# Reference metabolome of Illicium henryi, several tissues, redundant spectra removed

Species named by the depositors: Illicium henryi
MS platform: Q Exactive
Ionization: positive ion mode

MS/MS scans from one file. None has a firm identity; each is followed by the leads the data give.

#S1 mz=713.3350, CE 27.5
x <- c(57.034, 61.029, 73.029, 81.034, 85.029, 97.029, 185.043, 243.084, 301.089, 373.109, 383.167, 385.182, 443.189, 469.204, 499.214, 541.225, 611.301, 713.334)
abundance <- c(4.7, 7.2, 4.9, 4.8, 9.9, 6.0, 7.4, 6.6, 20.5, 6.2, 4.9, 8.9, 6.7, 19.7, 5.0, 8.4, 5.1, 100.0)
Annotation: Best ion formula, uncertain: C33H54NaO15+. Estimated probability 0.63.
Fragment ions: 57.034 C3H5O+; 61.029 C2H5O2+; 73.029 C3H5O2+; 81.034 C5H5O+; 85.029 C4H5O2+; 97.029 C5H5O2+; 185.043 C6H10NaO5+; 243.084 C9H16NaO6+; 301.089 C11H18NaO8+; 373.109 C23H17O5+; 443.189 C19H32NaO10+; 469.204 C21H34NaO10+; 499.214 C22H36NaO11+; 541.225 C24H38NaO12+; 713.334 C33H54NaO15+ precursor

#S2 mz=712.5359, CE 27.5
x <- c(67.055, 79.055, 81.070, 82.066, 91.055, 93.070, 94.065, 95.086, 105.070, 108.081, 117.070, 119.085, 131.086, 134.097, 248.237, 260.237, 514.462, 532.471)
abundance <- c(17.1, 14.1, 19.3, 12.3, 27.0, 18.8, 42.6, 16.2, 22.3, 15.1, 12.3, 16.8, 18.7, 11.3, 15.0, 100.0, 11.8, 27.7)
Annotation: Tentatively the lipid HexCer 34:3;O3 (C40H73NO9, [M+H]+). Estimated probability 0.67.
Fragment ions: 67.055 C5H7+; 79.055 C6H7+; 81.070 C6H9+; 82.066 C5H8N+; 91.055 C7H7+; 93.070 C7H9+; 94.065 C6H8N+; 95.086 C7H11+; 105.070 C8H9+; 108.081 C7H10N+; 117.070 C9H9+; 119.085 C9H11+; 131.086 C10H11+; 134.097 C9H12N+; 260.237 C18H30N+; 514.462 C34H60NO2+

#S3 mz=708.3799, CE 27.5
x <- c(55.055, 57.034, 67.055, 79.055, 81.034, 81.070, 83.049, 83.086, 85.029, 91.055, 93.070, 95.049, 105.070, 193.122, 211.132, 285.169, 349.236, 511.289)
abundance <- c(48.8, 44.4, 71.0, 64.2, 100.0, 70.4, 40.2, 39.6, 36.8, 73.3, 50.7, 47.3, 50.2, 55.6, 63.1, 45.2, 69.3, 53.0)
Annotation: Ion C33H58NO15+, likely [M+NH4]+ of C33H54O15; structure open. Estimated probability 0.89.
Fragment ions: 55.055 C4H7+; 57.034 C3H5O+; 67.055 C5H7+; 79.055 C6H7+; 81.034 C5H5O+; 81.070 C6H9+; 83.049 C5H7O+; 83.086 C6H11+; 85.029 C4H5O2+; 91.055 C7H7+; 93.070 C7H9+; 95.049 C6H7O+; 105.070 C8H9+; 193.122 C12H17O2+; 211.132 C12H19O3+; 285.169 C15H25O5+

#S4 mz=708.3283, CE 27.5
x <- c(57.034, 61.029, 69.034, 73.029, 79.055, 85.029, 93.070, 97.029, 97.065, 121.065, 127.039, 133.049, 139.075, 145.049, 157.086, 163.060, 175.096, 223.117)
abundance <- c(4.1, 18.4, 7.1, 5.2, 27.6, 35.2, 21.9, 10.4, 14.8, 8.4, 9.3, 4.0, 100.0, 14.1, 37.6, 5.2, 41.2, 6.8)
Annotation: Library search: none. Formula candidates: C28H54NO19+ (score 0.64, explains 92%). If C28H54NO19+: fragment formulas: 223.117 C9H19O6+, 175.096 C8H15O4+, 163.060 C6H11O5+, 157.086 C8H13O3+, 145.049 C6H9O4+, 139.075 C8H11O2+, 133.049 C5H9O4+, 127.039 C6H7O3+, 121.065 C8H9O+, 97.065 C6H9O+, 97.029 C5H5O2+, 93.070 C7H9+, 85.029 C4H5O2+, 79.055 C6H7+, 73.029 C3H5O2+, 69.034 C4H5O+, 61.029 C2H5O2+, 57.034 C3H5O+.

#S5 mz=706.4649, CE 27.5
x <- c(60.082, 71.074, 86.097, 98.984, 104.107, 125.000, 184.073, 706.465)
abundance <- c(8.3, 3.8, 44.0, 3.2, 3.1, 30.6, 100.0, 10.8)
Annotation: Ion formula C36H69NO10P+; adduct and structure open. Likely class: Glycerophospholipids. Estimated probability 0.98.
Fragment ions: 60.082 C3H10N+; 86.097 C5H12N+; 125.000 C2H6O4P+; 184.073 C5H15NO4P+; 706.465 C36H69NO10P+ precursor

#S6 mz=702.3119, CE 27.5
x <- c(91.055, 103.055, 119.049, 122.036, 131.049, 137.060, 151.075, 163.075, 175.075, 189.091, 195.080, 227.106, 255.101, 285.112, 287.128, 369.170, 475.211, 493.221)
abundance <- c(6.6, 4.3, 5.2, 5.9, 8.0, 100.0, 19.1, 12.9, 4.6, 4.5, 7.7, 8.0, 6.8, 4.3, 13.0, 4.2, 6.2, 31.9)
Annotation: Ion C36H48NO13+, likely [M+NH4]+ of C36H44O13; structure open. Estimated probability 0.75.
Fragment ions: 91.055 C7H7+; 103.055 C8H7+; 119.049 C8H7O+; 131.049 C9H7O+; 137.060 C8H9O2+; 151.075 C9H11O2+; 163.075 C10H11O2+; 175.075 C11H11O2+; 189.091 C12H13O2+; 195.080 C14H11O+; 227.106 C15H15O2+; 255.101 C16H15O3+; 285.112 C17H17O4+; 287.128 C17H19O4+; 369.170 C22H25O5+; 475.211 C29H31O6+; 493.221 C29H33O7+

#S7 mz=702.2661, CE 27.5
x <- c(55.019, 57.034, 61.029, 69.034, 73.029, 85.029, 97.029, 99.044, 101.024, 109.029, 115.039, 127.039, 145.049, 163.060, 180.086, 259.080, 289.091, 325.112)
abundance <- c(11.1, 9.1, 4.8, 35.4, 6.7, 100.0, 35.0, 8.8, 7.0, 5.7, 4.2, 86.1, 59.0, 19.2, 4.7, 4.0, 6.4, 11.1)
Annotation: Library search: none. Formula candidates: C37H40N3O11+ (score 0.13, explains 89%). Low-mass fragments fit 127.039 C6H7O3+, 109.029 C6H5O2+, 101.024 C4H5O3+, 99.044 C5H7O2+, 97.029 C5H5O2+, 85.029 C4H5O2+, 73.029 C3H5O2+, 69.034 C4H5O+.

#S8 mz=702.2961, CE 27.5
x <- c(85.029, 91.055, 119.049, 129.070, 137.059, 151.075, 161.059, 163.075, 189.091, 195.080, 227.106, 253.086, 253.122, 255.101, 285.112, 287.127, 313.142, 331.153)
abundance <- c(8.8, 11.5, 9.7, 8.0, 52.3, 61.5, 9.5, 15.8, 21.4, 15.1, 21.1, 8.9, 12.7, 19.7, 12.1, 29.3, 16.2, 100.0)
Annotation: Ion C32H48NO16+, likely [M+NH4]+ of C32H44O16; structure open. Estimated probability 0.90.
Fragment ions: 85.029 C4H5O2+; 91.055 C7H7+; 119.049 C8H7O+; 129.070 C10H9+; 137.059 C8H9O2+; 151.075 C9H11O2+; 161.059 C10H9O2+; 163.075 C10H11O2+; 189.091 C12H13O2+; 195.080 C14H11O+; 227.106 C15H15O2+; 253.086 C16H13O3+; 253.122 C17H17O2+; 285.112 C17H17O4+

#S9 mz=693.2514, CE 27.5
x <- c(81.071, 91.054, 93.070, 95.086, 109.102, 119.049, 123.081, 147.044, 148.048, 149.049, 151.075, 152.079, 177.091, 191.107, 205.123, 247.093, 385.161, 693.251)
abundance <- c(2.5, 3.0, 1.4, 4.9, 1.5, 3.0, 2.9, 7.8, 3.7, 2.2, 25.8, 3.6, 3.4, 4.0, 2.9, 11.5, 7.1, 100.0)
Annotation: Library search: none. No formula scored well. Low-mass fragments fit 123.081 C8H11O+, 109.102 C8H13+, 95.086 C7H11+, 93.070 C7H9+, 91.054 C7H7+, 81.071 C6H9+.

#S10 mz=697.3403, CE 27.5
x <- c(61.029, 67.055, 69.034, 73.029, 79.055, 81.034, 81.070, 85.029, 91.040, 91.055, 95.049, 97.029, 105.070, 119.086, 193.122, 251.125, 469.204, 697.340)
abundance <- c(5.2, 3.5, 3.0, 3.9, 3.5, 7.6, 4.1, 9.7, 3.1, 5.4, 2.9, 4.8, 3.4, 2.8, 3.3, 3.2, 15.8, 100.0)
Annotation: Tentatively the lipid MGDG 24:4;O4 (C33H54O14, [M+Na]+). Estimated probability 0.52.
Fragment ions: 61.029 C2H5O2+; 67.055 C5H7+; 69.034 C4H5O+; 73.029 C3H5O2+; 79.055 C6H7+; 81.034 C5H5O+; 81.070 C6H9+; 85.029 C4H5O2+; 91.040 C3H7O3+; 91.055 C7H7+; 95.049 C6H7O+; 97.029 C5H5O2+; 105.070 C8H9+; 119.086 C9H11+; 193.122 C12H17O2+; 251.125 C12H20NaO4+; 469.204 C21H34NaO10+; 697.340 C33H54NaO14+ precursor

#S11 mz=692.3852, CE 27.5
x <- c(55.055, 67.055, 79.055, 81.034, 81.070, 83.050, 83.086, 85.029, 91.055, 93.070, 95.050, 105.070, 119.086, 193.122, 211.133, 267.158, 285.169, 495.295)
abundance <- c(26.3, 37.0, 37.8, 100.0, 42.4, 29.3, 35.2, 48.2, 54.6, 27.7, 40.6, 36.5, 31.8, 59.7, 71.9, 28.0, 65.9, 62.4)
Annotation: Tentatively the lipid MGDG 24:4;O4 (C33H54O14, [M+NH4]+). Estimated probability 0.56.
Fragment ions: 55.055 C4H7+; 67.055 C5H7+; 79.055 C6H7+; 81.034 C5H5O+; 81.070 C6H9+; 83.050 C5H7O+; 83.086 C6H11+; 85.029 C4H5O2+; 91.055 C7H7+; 93.070 C7H9+; 95.050 C6H7O+; 105.070 C8H9+; 119.086 C9H11+; 193.122 C12H17O2+; 211.133 C12H19O3+; 285.169 C15H25O5+; 495.295 C27H43O8+

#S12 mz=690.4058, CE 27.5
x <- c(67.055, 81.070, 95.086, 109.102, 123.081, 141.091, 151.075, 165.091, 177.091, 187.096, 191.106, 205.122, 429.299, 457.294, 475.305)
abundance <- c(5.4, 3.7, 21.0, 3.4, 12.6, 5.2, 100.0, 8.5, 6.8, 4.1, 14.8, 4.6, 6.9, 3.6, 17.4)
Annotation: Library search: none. No formula scored well. Low-mass fragments fit 141.091 C8H13O2+, 123.081 C8H11O+, 95.086 C7H11+.

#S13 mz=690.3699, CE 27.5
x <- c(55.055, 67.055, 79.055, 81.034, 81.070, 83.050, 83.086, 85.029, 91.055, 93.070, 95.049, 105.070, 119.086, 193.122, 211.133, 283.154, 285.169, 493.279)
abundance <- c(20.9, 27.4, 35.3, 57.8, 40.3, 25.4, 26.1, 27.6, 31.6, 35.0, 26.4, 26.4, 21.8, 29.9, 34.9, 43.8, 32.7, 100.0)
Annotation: Tentatively the lipid MGDG 24:5;O4 (C33H52O14, [M+NH4]+). Estimated probability 0.52.
Fragment ions: 55.055 C4H7+; 67.055 C5H7+; 79.055 C6H7+; 81.034 C5H5O+; 81.070 C6H9+; 83.050 C5H7O+; 83.086 C6H11+; 85.029 C4H5O2+; 91.055 C7H7+; 93.070 C7H9+; 95.049 C6H7O+; 105.070 C8H9+; 119.086 C9H11+; 193.122 C12H17O2+; 211.133 C12H19O3+; 283.154 C15H23O5+; 493.279 C27H41O8+

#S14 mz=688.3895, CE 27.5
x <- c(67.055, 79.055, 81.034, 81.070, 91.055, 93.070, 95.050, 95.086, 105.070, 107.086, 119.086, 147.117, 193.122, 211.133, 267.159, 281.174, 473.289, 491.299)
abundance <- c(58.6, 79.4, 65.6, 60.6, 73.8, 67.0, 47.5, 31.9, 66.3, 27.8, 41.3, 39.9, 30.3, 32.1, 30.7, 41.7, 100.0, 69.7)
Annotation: Ion C34H58NO13+, likely [M+NH4]+ of C34H54O13; structure open. Estimated probability 0.88.
Fragment ions: 67.055 C5H7+; 79.055 C6H7+; 81.034 C5H5O+; 81.070 C6H9+; 91.055 C7H7+; 93.070 C7H9+; 95.050 C6H7O+; 95.086 C7H11+; 105.070 C8H9+; 107.086 C8H11+; 119.086 C9H11+; 147.117 C11H15+; 193.122 C12H17O2+; 211.133 C12H19O3+; 267.159 C15H23O4+; 281.174 C16H25O4+

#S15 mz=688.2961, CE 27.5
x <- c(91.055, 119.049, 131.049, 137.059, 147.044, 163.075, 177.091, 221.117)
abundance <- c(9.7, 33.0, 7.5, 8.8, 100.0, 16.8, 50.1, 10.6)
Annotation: Ion C35H46NO13+, likely [M+NH4]+ of C35H42O13; structure open. Estimated probability 0.79.
Candidates for C35H42O13 [M+NH4]+, with the chance of each: COc1cc(CC(CO)C(COC2OC(COC(=O)C=Cc3ccc(O)cc3)C(O)C(O)C2O)Cc2ccc(O)c(OC)c2)ccc1O, p=0.10; other, p=0.90
Fragment ions: 91.055 C7H7+; 119.049 C8H7O+; 131.049 C9H7O+; 137.059 C8H9O2+; 147.044 C9H7O2+; 163.075 C10H11O2+; 177.091 C11H13O2+; 221.117 C13H17O3+

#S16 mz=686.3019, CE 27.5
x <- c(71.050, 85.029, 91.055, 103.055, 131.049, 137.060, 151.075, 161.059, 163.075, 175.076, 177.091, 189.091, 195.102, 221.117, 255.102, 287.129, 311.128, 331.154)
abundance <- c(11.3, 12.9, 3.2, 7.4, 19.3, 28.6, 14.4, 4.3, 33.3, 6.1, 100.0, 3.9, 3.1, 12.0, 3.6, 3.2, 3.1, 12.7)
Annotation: Tentatively COc1cc(C2Oc3c(OC)cc(CCCOC4OC(CO)C(O)C(O)C4O)cc3C2COC2OC(C)C(O)C(O)C2O)ccc1O or a related isomer (C32H44O15, [M+NH4]+). Estimated probability 0.53.
Candidates for C32H44O15 [M+NH4]+, with the chance of each: COc1cc(C2Oc3c(OC)cc(CCCO)cc3C2COC2OC(COC3OC(C)C(O)C(O)C3O)C(O)C(O)C2O)ccc1O, p=0.18; COc1cc(C2Oc3c(OC)cc(CCCOC4OC(CO)C(O)C(O)C4O)cc3C2COC2OC(C)C(O)C(O)C2O)ccc1O, p=0.14; COc1cc(C2Oc3c(OC)cc(CCCO)cc3C2COC2OC(CO)C(O)C(O)C2O)ccc1OC1OC(C)C(O)C(O)C1O (in silico), p=0.06; other, p=0.62
Fragment ions: 71.050 C4H7O+; 85.029 C4H5O2+; 103.055 C8H7+; 131.049 C9H7O+; 137.060 C8H9O2+; 151.075 C9H11O2+; 161.059 C10H9O2+; 163.075 C10H11O2+; 175.076 C11H11O2+; 177.091 C11H13O2+; 221.117 C13H17O3+; 331.154 C19H23O5+

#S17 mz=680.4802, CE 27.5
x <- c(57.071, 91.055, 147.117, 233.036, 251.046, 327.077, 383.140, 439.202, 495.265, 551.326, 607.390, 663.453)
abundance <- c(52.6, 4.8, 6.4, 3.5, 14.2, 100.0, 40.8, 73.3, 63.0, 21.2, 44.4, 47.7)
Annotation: [M+NH4]+ of C42H63O4P, probably Tris(2,4-di-tert-butylphenyl)phosphate, CC(C)(C)c1ccc(OP(=O)(Oc2ccc(C(C)(C)C)cc2C(C)(C)C)Oc2ccc(C(C)(C)C)cc2C(C)(C)C)c(C(C)(C)C)c1. Estimated probability 0.71.
Candidates for C42H63O4P [M+NH4]+, with the chance of each: Tris(2,4-di-tert-butylphenyl)phosphate, CC(C)(C)c1ccc(OP(=O)(Oc2ccc(C(C)(C)C)cc2C(C)(C)C)Oc2ccc(C(C)(C)C)cc2C(C)(C)C)c(C(C)(C)C)c1, p=0.71; other, p=0.29
Fragment ions: 57.071 C4H9+ from *C(C)(C)C; 91.055 C7H7+; 147.117 C11H15+; 251.046 C12H12O4P+; 327.077 C18H16O4P+; 439.202 C26H32O4P+; 495.265 C30H40O4P+; 607.390 C38H56O4P+ loss of C4H11N; 663.453 C42H64O4P+ loss of NH3

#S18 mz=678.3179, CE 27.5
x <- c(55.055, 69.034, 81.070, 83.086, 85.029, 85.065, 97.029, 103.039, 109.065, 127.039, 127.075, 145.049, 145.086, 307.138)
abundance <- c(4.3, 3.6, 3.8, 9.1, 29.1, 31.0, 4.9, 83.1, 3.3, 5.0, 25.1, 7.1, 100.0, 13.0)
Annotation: Best ion formula, uncertain: C27H52NO18+. Estimated probability 0.58.
Candidates for C27H48O18 [M+NH4]+, with the chance of each: O=C(O)CCCCCCCCOC1OC(COC2OC(CO)C(O)C(O)C2O)C(O)C(OC2OC(CO)C(O)C(O)C2O)C1O, p=0.05; CCCOC1OC(C)C(O)C(OC2OC(C)C(O)C(O)C2OC2OC(C)C(O)C(OC3OC(CO)C(O)C(O)C3O)C2O)C1O, p=0.04; O=C(O)CCCCCCCCOC1OC(CO)C(O)C(O)C1OC1OC(CO)C(O)C(OC2OC(CO)C(O)C(O)C2O)C1O, p=0.04; CC(C)C1OC(CO)C(OC2OC(CO)C(O)C(OC3OCC(C)C(O)C3O)C2OC2OC(CO)C(O)C(O)C2O)C(O)C1O, p=0.04; other, p=0.83
Fragment ions: 55.055 C4H7+; 83.086 C6H11+; 85.029 C4H5O2+; 85.065 C5H9O+; 97.029 C5H5O2+; 103.039 C4H7O3+; 127.039 C6H7O3+; 127.075 C7H11O2+; 145.049 C6H9O4+; 145.086 C7H13O3+

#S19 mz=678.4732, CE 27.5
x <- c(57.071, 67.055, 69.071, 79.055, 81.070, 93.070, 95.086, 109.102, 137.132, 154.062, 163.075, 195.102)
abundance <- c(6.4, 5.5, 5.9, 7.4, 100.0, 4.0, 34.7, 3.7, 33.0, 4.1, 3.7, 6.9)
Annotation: Best ion formula, uncertain: C42H64NO6+. Estimated probability 0.76.
Fragment ions: 57.071 C4H9+; 67.055 C5H7+; 69.071 C5H9+; 79.055 C6H7+; 81.070 C6H9+; 93.070 C7H9+; 95.086 C7H11+; 137.132 C10H17+; 195.102 C11H15O3+

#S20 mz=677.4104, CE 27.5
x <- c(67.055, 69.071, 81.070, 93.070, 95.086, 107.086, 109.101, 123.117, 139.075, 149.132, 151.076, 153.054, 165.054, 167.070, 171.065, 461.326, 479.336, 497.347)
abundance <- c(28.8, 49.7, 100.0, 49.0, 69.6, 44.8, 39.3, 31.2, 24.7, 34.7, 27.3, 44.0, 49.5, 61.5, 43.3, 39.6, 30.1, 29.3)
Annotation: Best ion formula, uncertain: C34H61O13+. Estimated probability 0.69.
Fragment ions: 67.055 C5H7+; 69.071 C5H9+; 81.070 C6H9+; 93.070 C7H9+; 95.086 C7H11+; 107.086 C8H11+; 109.101 C8H13+; 123.117 C9H15+; 139.075 C8H11O2+; 149.132 C11H17+; 151.076 C9H11O2+; 153.054 C8H9O3+; 165.054 C9H9O3+; 167.070 C9H11O3+; 171.065 C8H11O4+; 479.336 C28H47O6+; 497.347 C28H49O7+

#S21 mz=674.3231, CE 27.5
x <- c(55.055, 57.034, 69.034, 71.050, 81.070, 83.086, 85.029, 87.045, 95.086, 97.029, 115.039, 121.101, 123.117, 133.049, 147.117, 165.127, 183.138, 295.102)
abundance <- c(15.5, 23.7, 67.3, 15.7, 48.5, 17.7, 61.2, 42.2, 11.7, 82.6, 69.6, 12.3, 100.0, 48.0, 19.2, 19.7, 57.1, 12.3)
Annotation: Best ion formula, uncertain: C28H52NO17+. Estimated probability 0.57.
Fragment ions: 55.055 C4H7+; 57.034 C3H5O+; 69.034 C4H5O+; 71.050 C4H7O+; 81.070 C6H9+; 83.086 C6H11+; 85.029 C4H5O2+; 87.045 C4H7O2+; 95.086 C7H11+; 97.029 C5H5O2+; 115.039 C5H7O3+; 121.101 C9H13+; 123.117 C9H15+; 133.049 C5H9O4+; 147.117 C11H15+; 165.127 C11H17O+; 183.138 C11H19O2+; 295.102 C11H19O9+

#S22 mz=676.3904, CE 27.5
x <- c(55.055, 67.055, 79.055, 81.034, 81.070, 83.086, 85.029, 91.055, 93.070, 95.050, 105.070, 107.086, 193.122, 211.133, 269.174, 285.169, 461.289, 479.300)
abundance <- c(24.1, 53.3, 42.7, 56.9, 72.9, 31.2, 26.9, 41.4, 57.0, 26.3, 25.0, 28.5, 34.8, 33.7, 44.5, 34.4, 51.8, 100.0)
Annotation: Ion C33H58NO13+, likely [M+NH4]+ of C33H54O13; structure open. Estimated probability 0.83.
Fragment ions: 55.055 C4H7+; 67.055 C5H7+; 79.055 C6H7+; 81.034 C5H5O+; 81.070 C6H9+; 83.086 C6H11+; 85.029 C4H5O2+; 91.055 C7H7+; 93.070 C7H9+; 95.050 C6H7O+; 105.070 C8H9+; 107.086 C8H11+; 193.122 C12H17O2+; 211.133 C12H19O3+; 269.174 C15H25O4+; 479.300 C27H43O7+

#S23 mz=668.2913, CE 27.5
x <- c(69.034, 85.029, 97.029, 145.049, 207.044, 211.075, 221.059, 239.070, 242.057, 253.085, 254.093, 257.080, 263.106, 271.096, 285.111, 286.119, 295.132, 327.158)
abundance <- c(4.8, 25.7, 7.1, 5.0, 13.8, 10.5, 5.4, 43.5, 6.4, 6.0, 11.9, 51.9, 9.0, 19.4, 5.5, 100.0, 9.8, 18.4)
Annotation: Best ion formula, uncertain: C32H46NO14+. Estimated probability 0.83.
Fragment ions: 69.034 C4H5O+; 85.029 C4H5O2+; 97.029 C5H5O2+; 145.049 C6H9O4+; 211.075 C14H11O2+; 221.059 C15H9O2+; 239.070 C15H11O3+; 253.085 C16H13O3+; 257.080 C15H13O4+; 263.106 C18H15O2+; 286.119 C17H18O4+•

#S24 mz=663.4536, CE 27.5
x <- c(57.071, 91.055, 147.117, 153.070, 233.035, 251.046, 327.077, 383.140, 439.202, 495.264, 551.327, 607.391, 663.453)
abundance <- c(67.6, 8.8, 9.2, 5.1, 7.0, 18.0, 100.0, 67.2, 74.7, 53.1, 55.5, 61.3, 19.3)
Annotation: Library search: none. No formula scored well. Precursor loses C4H8 to 607.391. Low-mass fragments fit 147.117 C11H15+, 91.055 C7H7+.

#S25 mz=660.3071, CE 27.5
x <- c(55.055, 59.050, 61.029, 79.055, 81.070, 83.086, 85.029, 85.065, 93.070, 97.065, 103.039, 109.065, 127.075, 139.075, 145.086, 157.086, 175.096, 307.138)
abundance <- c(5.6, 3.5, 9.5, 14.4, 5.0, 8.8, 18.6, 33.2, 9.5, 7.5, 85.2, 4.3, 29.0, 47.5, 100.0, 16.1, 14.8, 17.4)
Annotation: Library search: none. Formula candidates: C27H50NO17+ (score 0.80, explains 89%). If right, neutral C27H46O17, [M+NH4]+. If C27H50NO17+: assigned ions: 307.138 C13H23O8+, 175.096 C8H15O4+, 157.086 C8H13O3+, 145.086 C7H13O3+, 139.075 C8H11O2+, 127.075 C7H11O2+, 109.065 C7H9O+, 103.039 C4H7O3+, 97.065 C6H9O+, 93.070 C7H9+, 85.065 C5H9O+, 85.029 C4H5O2+, 83.086 C6H11+, 81.070 C6H9+, 79.055 C6H7+, 61.029 C2H5O2+, 55.055 C4H7+.
